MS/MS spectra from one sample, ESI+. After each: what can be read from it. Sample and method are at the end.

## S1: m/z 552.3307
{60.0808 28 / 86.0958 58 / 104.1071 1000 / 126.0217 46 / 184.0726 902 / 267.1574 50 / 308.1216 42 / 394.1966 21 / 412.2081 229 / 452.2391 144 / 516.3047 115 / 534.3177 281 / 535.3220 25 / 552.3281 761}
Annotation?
Tentatively the lipid LPC 18:2;O2 (C26H50NO9P, [M+H]+). tR 9.9 min.
Peak assignments: m/z 552.3281 precursor; m/z 534.3177 C26H49NO8P+ (loss of H2O); m/z 516.3047 C26H47NO7P+ (loss of 2 H2O); m/z 452.2391 C20H39NO8P+; m/z 412.2081 C17H35NO8P+; m/z 267.1574 C15H23O4+; m/z 184.0726 C5H15NO4P+; m/z 104.1071 C5H14NO+; m/z 86.0958 C5H12N+

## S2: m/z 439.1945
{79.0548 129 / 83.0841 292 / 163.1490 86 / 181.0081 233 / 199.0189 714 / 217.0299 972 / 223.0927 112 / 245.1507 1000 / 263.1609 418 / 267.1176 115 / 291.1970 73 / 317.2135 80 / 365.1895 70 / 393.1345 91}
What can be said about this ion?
Mass differences fit C6H8O6 to 263.1609. Low-mass fragments fit 79.0548 C6H7+. tR 9.0 min.

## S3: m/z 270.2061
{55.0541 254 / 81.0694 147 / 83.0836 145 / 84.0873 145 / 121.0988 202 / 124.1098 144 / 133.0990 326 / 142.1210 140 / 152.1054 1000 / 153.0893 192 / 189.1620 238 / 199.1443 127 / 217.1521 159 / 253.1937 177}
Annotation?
Best ion formula, uncertain: C15H28NO3+. Some main peaks are unassigned, so the spectrum may be mixed. tR 9.0 min.

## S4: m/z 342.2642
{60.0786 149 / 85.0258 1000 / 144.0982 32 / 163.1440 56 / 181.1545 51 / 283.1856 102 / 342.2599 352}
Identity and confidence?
Best ion formula, uncertain: C19H36NO4+. Another ion of the same compound would help confirm this. Some main peaks are unassigned, so the spectrum may be mixed. tR 9.3 min.

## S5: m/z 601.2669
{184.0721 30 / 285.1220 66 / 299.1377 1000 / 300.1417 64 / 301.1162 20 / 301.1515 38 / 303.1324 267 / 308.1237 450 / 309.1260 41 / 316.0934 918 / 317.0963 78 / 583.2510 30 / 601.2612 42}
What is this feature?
Best ion formula, uncertain: C33H37N4O7+. Class: Tetrapyrroles and derivatives. tR 10.0 min.
Peak assignments: m/z 601.2612 precursor; m/z 316.0934 C15H14N3O5+; m/z 308.1237 C14H18N3O5+; m/z 303.1324 C16H19N2O4+; m/z 299.1377 C17H19N2O3+; m/z 285.1220 C16H17N2O3+

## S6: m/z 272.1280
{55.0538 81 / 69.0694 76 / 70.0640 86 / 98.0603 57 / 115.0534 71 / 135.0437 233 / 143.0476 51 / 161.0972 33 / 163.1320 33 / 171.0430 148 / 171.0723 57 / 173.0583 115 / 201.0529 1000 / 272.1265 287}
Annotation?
Low-mass fragments fit 115.0534 C9H7+, 98.0603 C5H8NO+, 70.0640 C4H8N+, 69.0694 C5H9+, 55.0538 C4H7+. tR 9.5 min.

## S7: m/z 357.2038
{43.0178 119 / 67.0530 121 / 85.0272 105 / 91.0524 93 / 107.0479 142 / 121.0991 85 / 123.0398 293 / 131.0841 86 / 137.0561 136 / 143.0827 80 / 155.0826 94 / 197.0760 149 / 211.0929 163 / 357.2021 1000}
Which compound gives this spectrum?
Likely formula C20H30O4 ([M+Na]+, ion C20H30NaO4+). tR 9.1 min.

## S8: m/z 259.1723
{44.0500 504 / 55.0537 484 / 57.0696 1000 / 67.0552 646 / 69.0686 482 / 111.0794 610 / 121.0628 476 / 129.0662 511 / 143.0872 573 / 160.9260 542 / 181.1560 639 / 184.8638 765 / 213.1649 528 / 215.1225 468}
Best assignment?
Low-mass fragments fit 57.0696 C4H9+, 55.0537 C4H7+, 44.0500 C2H6N+. tR 9.6 min.

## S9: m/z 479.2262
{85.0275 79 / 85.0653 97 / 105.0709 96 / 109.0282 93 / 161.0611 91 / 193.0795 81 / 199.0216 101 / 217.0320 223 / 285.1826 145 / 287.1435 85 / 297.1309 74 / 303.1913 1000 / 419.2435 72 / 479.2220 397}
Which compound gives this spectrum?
Best ion formula, uncertain: C23H36NaO9+. tR 9.9 min.
Peak assignments: m/z 479.2220 precursor; m/z 303.1913 C17H28NaO3+; m/z 297.1309 C13H22NaO6+; m/z 285.1826 C17H26NaO2+; m/z 217.0320 C6H10NaO7+; m/z 199.0216 C6H8NaO6+; m/z 109.0282 C6H5O2+; m/z 85.0653 C5H9O+; m/z 85.0275 C4H5O2+

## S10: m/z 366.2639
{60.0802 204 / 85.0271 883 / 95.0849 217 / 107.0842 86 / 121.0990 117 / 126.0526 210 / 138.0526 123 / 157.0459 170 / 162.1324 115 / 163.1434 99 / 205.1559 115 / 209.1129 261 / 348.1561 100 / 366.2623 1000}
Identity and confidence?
Best ion formula, uncertain: C21H36NO4+. tR 9.4 min.

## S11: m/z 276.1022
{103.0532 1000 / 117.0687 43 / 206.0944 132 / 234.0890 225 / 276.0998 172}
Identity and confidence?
[M+H-H2O]+ of C18H15NO3; best candidate, uncertain: oxaprozin, O=C(O)CCc1nc(-c2ccccc2)c(-c2ccccc2)o1. Another ion of the same compound would help confirm this. tR 10.0 min.
Peak assignments: m/z 276.0998 precursor; m/z 103.0532 C8H7+

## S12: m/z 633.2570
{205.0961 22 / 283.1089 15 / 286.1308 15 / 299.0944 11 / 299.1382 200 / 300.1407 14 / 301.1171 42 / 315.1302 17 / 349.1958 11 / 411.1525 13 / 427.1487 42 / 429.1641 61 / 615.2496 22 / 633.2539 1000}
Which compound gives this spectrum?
Best ion formula, uncertain: C33H37N4O9+. tR 10.0 min.
Peak assignments: m/z 633.2539 precursor; m/z 429.1641 C22H25N2O7+; m/z 427.1487 C22H23N2O7+; m/z 315.1302 C12H19N4O6+; m/z 301.1171 C16H17N2O4+; m/z 299.1382 C17H19N2O3+; m/z 283.1089 C16H15N2O3+; m/z 205.0961 C11H13N2O2+

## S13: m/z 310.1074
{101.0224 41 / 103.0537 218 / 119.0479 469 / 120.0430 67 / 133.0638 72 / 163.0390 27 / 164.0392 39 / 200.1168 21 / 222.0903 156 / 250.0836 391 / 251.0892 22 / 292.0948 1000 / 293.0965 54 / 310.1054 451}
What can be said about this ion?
Tentatively O=C(O)CCc1nc(-c2ccc(O)cc2)c(-c2ccccc2)o1 or a related isomer (C18H15NO4, [M+H]+). Class: Azoles. tR 9.0 min.
Peak assignments: m/z 310.1054 precursor; m/z 292.0948 C18H14NO3+ (loss of H2O); m/z 222.0903 C15H12NO+ (loss of C3H4O3); m/z 133.0638 C9H9O+; m/z 103.0537 C8H7+; m/z 101.0224 C4H5O3+
Candidates for C18H15NO4 [M+H]+, with the chance of each: O=C(O)CCc1nc(-c2ccc(O)cc2)c(-c2ccccc2)o1 49%; O=C(O)CCc1nc(-c2ccccc2)c(-c2ccc(O)cc2)o1 11%; other 40%

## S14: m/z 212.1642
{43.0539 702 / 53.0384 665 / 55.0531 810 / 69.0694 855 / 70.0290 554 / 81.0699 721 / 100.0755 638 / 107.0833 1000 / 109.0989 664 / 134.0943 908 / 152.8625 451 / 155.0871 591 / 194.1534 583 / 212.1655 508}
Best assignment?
Best ion formula, uncertain: C12H22NO2+. tR 8.6 min.

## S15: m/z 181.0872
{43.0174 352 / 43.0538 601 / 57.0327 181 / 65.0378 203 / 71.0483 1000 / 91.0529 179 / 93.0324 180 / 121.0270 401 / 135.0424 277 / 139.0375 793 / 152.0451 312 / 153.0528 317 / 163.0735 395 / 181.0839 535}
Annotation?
Low-mass fragments fit 43.0538 C3H7+, 43.0174 C2H3O+. tR 9.2 min.

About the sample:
Organism: Homo sapiens
Mass spectrometer: 6545 Q-TOF LC/MS
Project: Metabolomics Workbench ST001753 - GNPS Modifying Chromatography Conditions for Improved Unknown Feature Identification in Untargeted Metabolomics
Tags: GNPS
